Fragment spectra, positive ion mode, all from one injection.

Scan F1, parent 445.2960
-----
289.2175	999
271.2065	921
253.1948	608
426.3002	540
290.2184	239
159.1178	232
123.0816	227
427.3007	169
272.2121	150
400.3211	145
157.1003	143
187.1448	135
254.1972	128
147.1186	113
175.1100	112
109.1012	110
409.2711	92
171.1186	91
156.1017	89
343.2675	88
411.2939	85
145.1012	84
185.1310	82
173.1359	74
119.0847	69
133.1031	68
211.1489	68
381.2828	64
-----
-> C27H41O5+; most likely C27H40O5 as [M+H]+. No structure assigned. (p = 0.76). tR 4.3 min.
Chance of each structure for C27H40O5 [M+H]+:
CC1C2C(CC3C4CC=C5CC(O)CCC5(C)C4CCC32C)OC12CCC(C(=O)O)CO2 (in silico), p=0.06
CC1COC2(OC3CC4C5CCC6CC(O)CCC6(C)C5CC(=O)C4(C)C3C2C)C(=O)C1, p=0.04
something else, p=0.90
Peaks:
109.1012: C8H13+
123.0816: C8H11O+
145.1012: C11H13+
159.1178: C12H15+
171.1186: C13H15+
211.1489: C16H19+
271.2065: C19H27O+
289.2175: C19H29O2+
381.2828: C26H37O2+

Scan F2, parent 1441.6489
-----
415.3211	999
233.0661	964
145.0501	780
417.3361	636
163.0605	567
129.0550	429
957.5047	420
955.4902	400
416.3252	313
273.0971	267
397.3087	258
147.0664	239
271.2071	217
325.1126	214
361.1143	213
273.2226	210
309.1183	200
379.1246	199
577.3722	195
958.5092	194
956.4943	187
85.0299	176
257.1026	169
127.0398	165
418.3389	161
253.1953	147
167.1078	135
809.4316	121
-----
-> Low-mass fragments fit 127.0398 C6H7O3+. tR 4.4 min.

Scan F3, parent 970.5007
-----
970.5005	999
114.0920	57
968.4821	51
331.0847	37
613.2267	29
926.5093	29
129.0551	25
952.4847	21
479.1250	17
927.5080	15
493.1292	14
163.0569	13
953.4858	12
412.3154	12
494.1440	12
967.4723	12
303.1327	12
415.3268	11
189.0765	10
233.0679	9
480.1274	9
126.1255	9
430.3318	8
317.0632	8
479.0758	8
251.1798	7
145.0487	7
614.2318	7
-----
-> Precursor loses CO2 to 926.5093. Low-mass fragments fit 114.0920 C6H12NO+. tR 4.3 min.

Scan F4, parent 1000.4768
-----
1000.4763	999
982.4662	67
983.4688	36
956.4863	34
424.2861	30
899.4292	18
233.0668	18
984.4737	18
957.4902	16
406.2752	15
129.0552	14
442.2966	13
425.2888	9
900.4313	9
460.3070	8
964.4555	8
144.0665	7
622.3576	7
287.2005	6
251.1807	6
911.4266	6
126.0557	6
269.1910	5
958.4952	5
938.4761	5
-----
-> Best ion formula, uncertain: C48H67N9NaO13+. (p = 0.65). tR 3.8 min.
Peaks:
126.0557: C6H8NO2+
129.0552: C6H9O3+
144.0665: C6H10NO3+
251.1807: C19H23+
269.1910: C19H25O+
899.4292: C44H60N8NaO11+
956.4863: C47H67N9NaO11+
982.4662: C48H65N9NaO12+
1000.4763: C48H67N9NaO13+ precursor

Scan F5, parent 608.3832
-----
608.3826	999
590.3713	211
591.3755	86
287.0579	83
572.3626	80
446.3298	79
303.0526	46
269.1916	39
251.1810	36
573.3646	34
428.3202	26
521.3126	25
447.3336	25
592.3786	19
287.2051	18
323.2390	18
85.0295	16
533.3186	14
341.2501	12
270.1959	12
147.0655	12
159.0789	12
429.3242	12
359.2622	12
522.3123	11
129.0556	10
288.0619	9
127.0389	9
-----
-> Best ion formula, uncertain: C33H54NO9+. (p = 0.53). tR 3.7 min.
Peaks:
85.0295: C4H5O2+
127.0389: C6H7O3+
129.0556: C6H9O3+
147.0655: C6H11O4+
251.1810: C19H23+
269.1916: C19H25O+
287.0579: C15H11O6+
303.0526: C15H11O7+
323.2390: C23H31O+
341.2501: C23H33O2+
428.3202: C27H42NO3+
446.3298: C27H44NO4+
521.3126: C29H45O8+
572.3626: C33H50NO7+
590.3713: C33H52NO8+
608.3826: C33H54NO9+ precursor

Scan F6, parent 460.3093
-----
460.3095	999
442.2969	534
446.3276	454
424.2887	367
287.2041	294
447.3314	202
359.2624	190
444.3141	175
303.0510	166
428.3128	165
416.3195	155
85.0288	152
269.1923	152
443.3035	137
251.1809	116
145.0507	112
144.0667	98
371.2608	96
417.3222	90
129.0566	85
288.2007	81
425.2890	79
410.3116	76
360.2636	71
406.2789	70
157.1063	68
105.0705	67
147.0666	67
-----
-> Best ion formula, uncertain: C27H42NO5+. This scan alone may not settle the call. (p = 0.82). tR 3.7 min.
Peaks:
85.0288: C4H5O2+
105.0705: C8H9+
144.0667: C6H10NO3+
145.0507: C6H9O4+
147.0666: C6H11O4+
251.1809: C19H23+
269.1923: C19H25O+
359.2624: C26H33N+•
371.2608: C24H35O3+
416.3195: C26H42NO3+
424.2887: C27H38NO3+
442.2969: C27H40NO4+
443.3035: C27H41NO4+•
460.3095: C27H42NO5+ precursor

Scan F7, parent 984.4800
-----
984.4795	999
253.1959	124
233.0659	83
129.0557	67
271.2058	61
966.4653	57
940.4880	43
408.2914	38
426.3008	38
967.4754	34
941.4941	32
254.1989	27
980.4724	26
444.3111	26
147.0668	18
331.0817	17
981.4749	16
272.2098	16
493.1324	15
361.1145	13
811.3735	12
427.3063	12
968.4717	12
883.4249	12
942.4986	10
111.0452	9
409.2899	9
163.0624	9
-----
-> Low-mass fragments fit 129.0557 C6H9O3+, 111.0452 C6H7O2+. tR 4.3 min.

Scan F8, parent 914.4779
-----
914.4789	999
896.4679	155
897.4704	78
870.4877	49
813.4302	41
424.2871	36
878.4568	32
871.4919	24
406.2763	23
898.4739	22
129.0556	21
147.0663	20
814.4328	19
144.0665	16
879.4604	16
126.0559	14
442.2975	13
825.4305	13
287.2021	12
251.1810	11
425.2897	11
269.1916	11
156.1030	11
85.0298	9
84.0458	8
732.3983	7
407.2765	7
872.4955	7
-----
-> Precursor loses H2O to 896.4679, 2 H2O to 878.4568, CO2 to 870.4877. Low-mass fragments fit 156.1030 C8H14NO2+, 144.0665 C6H10NO3+, 129.0556 C6H9O3+, 126.0559 C6H8NO2+. tR 3.7 min.

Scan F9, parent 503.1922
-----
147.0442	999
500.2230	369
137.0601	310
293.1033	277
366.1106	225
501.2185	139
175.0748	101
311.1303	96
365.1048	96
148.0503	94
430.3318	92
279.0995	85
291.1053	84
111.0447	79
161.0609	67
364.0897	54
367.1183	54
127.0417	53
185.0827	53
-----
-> Best ion formula, uncertain: C26H31O10+. (p = 0.61). tR 4.1 min.
Peaks:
111.0447: C6H7O2+
137.0601: C8H9O2+
147.0442: C9H7O2+
161.0609: C10H9O2+
185.0827: C9H13O4+
293.1033: C15H17O6+
311.1303: C19H19O4+
366.1106: C21H18O6+•
367.1183: C21H19O6+

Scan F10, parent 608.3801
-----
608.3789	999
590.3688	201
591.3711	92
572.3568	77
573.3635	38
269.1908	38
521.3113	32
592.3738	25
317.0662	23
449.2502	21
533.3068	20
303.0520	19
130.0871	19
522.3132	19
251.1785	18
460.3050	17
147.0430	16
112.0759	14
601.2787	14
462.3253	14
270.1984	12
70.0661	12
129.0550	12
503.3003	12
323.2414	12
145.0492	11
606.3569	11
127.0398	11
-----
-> Best ion formula, uncertain: C33H54NO9+. (p = 0.53). tR 3.9 min.
Peaks:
70.0661: C4H8N+
112.0759: C6H10NO+
127.0398: C6H7O3+
129.0550: C6H9O3+
130.0871: C6H12NO2+
269.1908: C19H25O+
303.0520: C15H11O7+
317.0662: C16H13O7+
462.3253: C27H44NO5+
521.3113: C29H45O8+
590.3688: C33H52NO8+
608.3789: C33H54NO9+ precursor

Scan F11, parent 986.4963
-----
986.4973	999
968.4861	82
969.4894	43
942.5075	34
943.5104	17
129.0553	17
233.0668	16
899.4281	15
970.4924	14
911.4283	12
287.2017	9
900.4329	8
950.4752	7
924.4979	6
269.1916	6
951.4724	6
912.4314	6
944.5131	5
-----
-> Best ion formula, uncertain: C45H73KN9O13+. This ion alone may not settle the call. (p = 0.57). tR 3.8 min.
Peaks:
269.1916: C19H25O+
287.2017: C19H27O2+
899.4281: C41H64KN8O12+
911.4283: C42H64KN8O12+
942.5075: C44H73KN9O11+
950.4752: C45H69KN9O11+
968.4861: C45H71KN9O12+
986.4973: C45H73KN9O13+ precursor

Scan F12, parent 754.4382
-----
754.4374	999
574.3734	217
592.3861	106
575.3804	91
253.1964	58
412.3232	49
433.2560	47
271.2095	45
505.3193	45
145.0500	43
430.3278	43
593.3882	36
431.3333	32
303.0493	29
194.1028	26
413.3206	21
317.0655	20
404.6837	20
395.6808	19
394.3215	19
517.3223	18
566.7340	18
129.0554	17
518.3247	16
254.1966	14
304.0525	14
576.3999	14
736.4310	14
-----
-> Precursor loses C6H10O5 to 592.3861, C6H12O6 to 574.3734. Low-mass fragments fit 129.0554 C6H9O3+. tR 3.9 min.

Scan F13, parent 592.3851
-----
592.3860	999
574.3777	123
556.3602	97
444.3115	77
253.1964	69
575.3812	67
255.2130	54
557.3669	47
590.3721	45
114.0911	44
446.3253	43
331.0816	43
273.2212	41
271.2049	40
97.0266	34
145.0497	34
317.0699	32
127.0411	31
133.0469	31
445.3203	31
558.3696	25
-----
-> Best ion formula, uncertain: C33H54NO8+. tR 4.3 min.

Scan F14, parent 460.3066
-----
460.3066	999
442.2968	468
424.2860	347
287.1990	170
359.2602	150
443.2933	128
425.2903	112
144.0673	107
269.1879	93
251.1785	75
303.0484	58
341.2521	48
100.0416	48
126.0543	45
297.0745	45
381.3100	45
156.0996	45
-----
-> Precursor loses H2O to 442.2968, 2 H2O to 424.2860. Formula candidates: C25H43NNaO5+ (62% of fragment height); C24H44N3NaO2P+ (66% of fragment height). The first would be C25H43NO5 as [M+Na]+. If C25H43NNaO5+: fragments: 442.2968 C25H41NNaO4+, 359.2602 C23H35O3+, 287.1990 C17H28NaO2+, 269.1879 C17H26NaO+, 156.0996 C6H15NNaO2+. tR 3.9 min.

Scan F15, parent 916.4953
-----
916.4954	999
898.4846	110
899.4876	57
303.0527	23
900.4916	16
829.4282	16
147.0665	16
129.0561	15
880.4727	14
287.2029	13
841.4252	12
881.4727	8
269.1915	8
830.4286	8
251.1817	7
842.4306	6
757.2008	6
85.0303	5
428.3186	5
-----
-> Precursor loses H2O to 898.4846, 2 H2O to 880.4727. Low-mass fragments fit 129.0561 C6H9O3+. tR 3.7 min.

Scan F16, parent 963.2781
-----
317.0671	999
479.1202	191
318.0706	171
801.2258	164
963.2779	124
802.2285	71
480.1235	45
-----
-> Tentatively COc1cc(C=CC(=O)OC2C(C)OC(OCC3OC(Oc4cc5c(OC6OC(CO)C(O)C(O)C6O)cc(O)cc5[o+]c4-c4cc(O)c(O)c(OC)c4)C(O)C(O)C3O)C(O)C2O)ccc1O or a related isomer (C44H51O24, [M]+). (p = 0.53). tR 3.8 min.
Chance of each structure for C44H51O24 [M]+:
COc1cc(C=CC(=O)OC2C(C)OC(OCC3OC(Oc4cc5c(OC6OC(CO)C(O)C(O)C6O)cc(O)cc5[o+]c4-c4cc(O)c(O)c(OC)c4)C(O)C(O)C3O)C(O)C2O)ccc1O, p=0.33
COc1ccc(C=CC(=O)OC2C(C)OC(OCC3OC(Oc4cc5c(OC6OC(CO)C(O)C(O)C6O)cc(O)cc5[o+]c4-c4cc(O)c(O)c(OC)c4)C(O)C(O)C3O)C(O)C2O)cc1O, p=0.04
COc1cc(C=CC(=O)OC2C(O)C(C)OC(OC3C(CO)OC(Oc4cc5c(OC6OC(CO)C(O)C(O)C6O)cc(O)cc5[o+]c4-c4cc(O)c(O)c(OC)c4)C(O)C3O)C2O)ccc1O, p=0.04
something else, p=0.59
Peaks:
317.0671: C16H13O7+
479.1202: C22H23O12+
801.2258: C38H41O19+
963.2779: C44H51O24+ precursor

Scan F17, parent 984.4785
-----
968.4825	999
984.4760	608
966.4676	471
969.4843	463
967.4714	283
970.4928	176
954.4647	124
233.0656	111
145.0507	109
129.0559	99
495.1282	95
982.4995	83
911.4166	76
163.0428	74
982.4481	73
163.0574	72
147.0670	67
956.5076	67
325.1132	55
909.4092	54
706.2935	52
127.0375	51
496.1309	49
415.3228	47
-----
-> Precursor loses H2O to 966.4676. Low-mass fragments fit 129.0559 C6H9O3+. tR 4.2 min.

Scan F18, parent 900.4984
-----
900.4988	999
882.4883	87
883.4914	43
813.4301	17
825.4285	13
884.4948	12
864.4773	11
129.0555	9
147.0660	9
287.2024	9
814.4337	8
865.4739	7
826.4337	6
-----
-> Precursor loses H2O to 882.4883, 2 H2O to 864.4773. Low-mass fragments fit 129.0555 C6H9O3+. tR 3.7 min.

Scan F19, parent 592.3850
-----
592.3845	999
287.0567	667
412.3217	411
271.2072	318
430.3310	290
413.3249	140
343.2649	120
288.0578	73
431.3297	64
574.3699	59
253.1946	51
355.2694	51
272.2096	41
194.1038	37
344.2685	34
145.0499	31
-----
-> Best ion formula, uncertain: C33H54NO8+. This scan alone may not settle the call. (p = 0.74). tR 4.0 min.
Chance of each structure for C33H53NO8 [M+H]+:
Edpetiline, CC1CCC2N(C1)CC1C3CC4C(CC(=O)C5CC(OC6OC(CO)C(O)C(O)C6O)CCC54C)C3CCC1C2(C)O, p=0.07
CC1CNC2C(C)C3C(CC4C5CC=C6CC(OC7OC(CO)C(O)C(O)C7O)CCC6(C)C5CCC43C)OC2(O)C1 (in silico), p=0.06
something else, p=0.87
Peaks:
145.0499: C6H9O4+
194.1038: C7H16NO5+
271.2072: C19H27O+
287.0567: C15H11O6+
343.2649: C23H35O2+
412.3217: C27H42NO2+
592.3845: C33H54NO8+ precursor

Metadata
Source given for the study: food metagenome
Mass spectrometer: maXis
Material: food and beverage
Method: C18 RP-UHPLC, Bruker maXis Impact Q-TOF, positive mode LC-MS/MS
Extract: ethanol
Title: Global Foodomics dataset 3500
Tags: food
